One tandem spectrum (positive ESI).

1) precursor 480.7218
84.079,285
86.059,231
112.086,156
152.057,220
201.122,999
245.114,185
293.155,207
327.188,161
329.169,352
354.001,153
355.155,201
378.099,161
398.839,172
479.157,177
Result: Small ions: 112.086 C5H10N3+, 86.059 C4H8NO+. No confident formula. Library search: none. Eluted at 1.6 min.

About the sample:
Species: Prevotella veroralis
Mass spectrometer: maXis
Study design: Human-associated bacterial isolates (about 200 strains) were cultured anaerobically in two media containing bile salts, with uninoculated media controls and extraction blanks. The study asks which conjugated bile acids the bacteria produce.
Sample metadata: extract: methanol; time: 72 h anaerobic incubation; method: polar C18 reverse phase, positive ESI, maXis Q-ToF; material: bacterial culture; medium: fecal culture medium with bile salts; strain: Prevotella veroralis F0319
Study: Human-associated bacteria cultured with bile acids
